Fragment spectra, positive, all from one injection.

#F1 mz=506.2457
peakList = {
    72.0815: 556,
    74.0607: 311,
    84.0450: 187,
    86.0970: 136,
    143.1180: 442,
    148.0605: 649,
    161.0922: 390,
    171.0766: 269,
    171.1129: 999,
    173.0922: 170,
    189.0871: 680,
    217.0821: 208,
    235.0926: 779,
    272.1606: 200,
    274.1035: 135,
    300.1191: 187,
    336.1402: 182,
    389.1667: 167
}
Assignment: Best ion formula, uncertain: C20H36N5O10+. Retention 2.0 min.
Annotated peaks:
- m/z 72.0815 C4H10N+
- m/z 74.0607 C3H8NO+
- m/z 84.0450 C4H6NO+
- m/z 86.0970 C5H12N+
- m/z 143.1180 C7H15N2O+
- m/z 148.0605 C5H10NO4+
- m/z 161.0922 C6H13N2O3+
- m/z 171.0766 C7H11N2O3+
- m/z 171.1129 C8H15N2O2+
- m/z 173.0922 C7H13N2O3+
- m/z 189.0871 C7H13N2O4+
- m/z 217.0821 C8H13N2O5+
- m/z 235.0926 C8H15N2O6+
- m/z 272.1606 C12H22N3O4+
- m/z 274.1035 C10H16N3O6+
- m/z 300.1191 C12H18N3O6+
- m/z 336.1402 C12H22N3O8+
- m/z 389.1667 C15H25N4O8+

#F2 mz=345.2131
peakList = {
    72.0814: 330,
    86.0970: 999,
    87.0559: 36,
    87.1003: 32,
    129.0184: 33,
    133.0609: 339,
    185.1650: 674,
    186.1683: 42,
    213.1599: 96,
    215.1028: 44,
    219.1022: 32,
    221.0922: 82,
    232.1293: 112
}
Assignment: Ion C15H29N4O5+, likely [M+H]+ of C15H28N4O5; structure open. Likely class: Polypeptides. Retention 2.2 min.
Annotated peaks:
- m/z 72.0814 C4H10N+
- m/z 86.0970 C5H12N+
- m/z 133.0609 C4H9N2O3+
- m/z 185.1650 C10H21N2O+
- m/z 213.1599 C11H21N2O2+
- m/z 215.1028 C9H15N2O4+
- m/z 232.1293 C9H18N3O4+
Structure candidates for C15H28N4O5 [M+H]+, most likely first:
- Val-Leu-Asn, CC(C)CC(NC(=O)C(N)C(C)C)C(=O)NC(CC(N)=O)C(=O)O: 21%
- Val-Ile-Asn, CCC(C)C(NC(=O)C(N)C(C)C)C(=O)NC(CC(N)=O)C(=O)O: 8%
- other: 71%

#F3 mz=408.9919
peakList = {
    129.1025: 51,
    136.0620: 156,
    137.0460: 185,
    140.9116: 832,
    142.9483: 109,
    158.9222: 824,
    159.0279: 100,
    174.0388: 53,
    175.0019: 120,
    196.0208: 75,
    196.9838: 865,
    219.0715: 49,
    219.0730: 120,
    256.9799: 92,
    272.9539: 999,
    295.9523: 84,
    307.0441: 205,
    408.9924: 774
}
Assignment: Best ion formula, uncertain: C10H12KN4NaO8P+. This ion alone may not settle the call. Retention 1.5 min.

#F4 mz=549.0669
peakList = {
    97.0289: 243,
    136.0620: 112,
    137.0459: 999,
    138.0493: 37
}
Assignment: Fragments with one fitting formula: 137.0459 C5H5N4O+, 136.0620 C5H6N5+, 97.0289 C5H5O2+. Retention 1.7 min.

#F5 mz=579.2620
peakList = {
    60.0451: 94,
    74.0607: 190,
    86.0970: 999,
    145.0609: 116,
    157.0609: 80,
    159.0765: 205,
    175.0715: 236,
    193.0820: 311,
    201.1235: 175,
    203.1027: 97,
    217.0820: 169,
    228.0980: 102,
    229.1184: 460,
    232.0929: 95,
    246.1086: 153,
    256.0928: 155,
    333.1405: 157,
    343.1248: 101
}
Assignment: Fragments with one fitting formula: 159.0765 C6H11N2O3+, 157.0609 C6H9N2O3+, 145.0609 C5H9N2O3+, 86.0970 C5H12N+, 74.0607 C3H8NO+, 60.0451 C2H6NO+. Possible markers: 86.0970 (leucine or isoleucine immonium). Formula candidates: C22H39N6O12+, score 0.19. Retention 2.4 min.

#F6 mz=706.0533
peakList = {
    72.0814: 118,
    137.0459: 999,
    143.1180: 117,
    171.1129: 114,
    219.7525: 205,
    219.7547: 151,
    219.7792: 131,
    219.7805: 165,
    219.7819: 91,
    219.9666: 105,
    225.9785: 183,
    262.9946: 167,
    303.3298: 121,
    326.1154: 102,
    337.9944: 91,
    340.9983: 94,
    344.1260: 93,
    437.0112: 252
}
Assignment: Fragments with one fitting formula: 143.1180 C7H15N2O+, 137.0459 C5H5N4O+, 72.0814 C4H10N+. Retention 2.0 min.

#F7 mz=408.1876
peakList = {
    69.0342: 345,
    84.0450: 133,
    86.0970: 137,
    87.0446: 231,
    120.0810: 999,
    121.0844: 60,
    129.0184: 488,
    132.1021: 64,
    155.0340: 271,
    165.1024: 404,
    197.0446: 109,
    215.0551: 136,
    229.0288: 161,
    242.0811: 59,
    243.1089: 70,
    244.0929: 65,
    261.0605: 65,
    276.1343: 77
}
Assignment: Best ion formula, uncertain: C18H26N5O6+. Retention 2.4 min.
Annotated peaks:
- m/z 69.0342 C4H5O+
- m/z 84.0450 C4H6NO+
- m/z 86.0970 C5H12N+
- m/z 87.0446 C4H7O2+
- m/z 120.0810 C8H10N+
- m/z 129.0184 C5H5O4+
- m/z 132.1021 C6H14NO2+
- m/z 155.0340 C7H7O4+
- m/z 165.1024 C9H13N2O+
- m/z 197.0446 C9H9O5+
- m/z 215.0551 C9H11O6+
- m/z 242.0811 C14H12NO3+
- m/z 243.1089 C9H15N4O4+
- m/z 244.0929 C9H14N3O5+
- m/z 276.1343 C14H18N3O3+
Structure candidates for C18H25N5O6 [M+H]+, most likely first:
- Phe-Gln-Asn, NC(=O)CCC(NC(=O)C(N)Cc1ccccc1)C(=O)NC(CC(N)=O)C(=O)O: 6%
- Phe-Asn-Gln, NC(=O)CCC(NC(=O)C(CC(N)=O)NC(=O)C(N)Cc1ccccc1)C(=O)O: 6%
- NC(=O)CCC(NC(=O)C(N)CC(=O)O)C(=O)NC(Cc1ccccc1)C(N)=O (in silico): 4%
- other: 84%

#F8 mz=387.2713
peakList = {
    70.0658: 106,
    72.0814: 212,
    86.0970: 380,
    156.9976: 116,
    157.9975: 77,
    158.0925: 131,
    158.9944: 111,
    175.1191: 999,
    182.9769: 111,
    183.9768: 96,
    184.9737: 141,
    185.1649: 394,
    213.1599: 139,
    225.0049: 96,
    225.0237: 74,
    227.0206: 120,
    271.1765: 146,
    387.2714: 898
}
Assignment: Ion C17H35N6O4+, likely [M+H]+ of C17H34N6O4; structure open. Likely class: Polypeptides. Retention 2.1 min.
Annotated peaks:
- m/z 70.0658 C4H8N+
- m/z 72.0814 C4H10N+
- m/z 86.0970 C5H12N+
- m/z 158.0925 C6H12N3O2+
- m/z 175.1191 C6H15N4O2+
- m/z 185.1649 C10H21N2O+
- m/z 213.1599 C11H21N2O2+
- m/z 271.1765 C12H23N4O3+
- m/z 387.2714 precursor
Structure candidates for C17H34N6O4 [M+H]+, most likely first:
- VIR, CCC(C)C(NC(=O)C(N)C(C)C)C(=O)NC(CCCN=C(N)N)C(=O)O: 29%
- valylleucylarginine, CC(C)CC(NC(=O)C(N)C(C)C)C(=O)NC(CCCN=C(N)N)C(=O)O: 23%
- isoleucylvalylarginine, CCC(C)C(N)C(=O)NC(C(=O)NC(CCCN=C(N)N)C(=O)O)C(C)C: 9%
- leucylvalylarginine, CC(C)CC(N)C(=O)NC(C(=O)NC(CCCNC(=N)N)C(=O)O)C(C)C: 4%
- other: 35%

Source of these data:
Organism or sample type: Vipera
Instrument: Q Exactive HF
Preparation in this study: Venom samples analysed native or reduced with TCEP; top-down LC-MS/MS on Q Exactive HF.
Material: venom
Treatment: native (not reduced)
Data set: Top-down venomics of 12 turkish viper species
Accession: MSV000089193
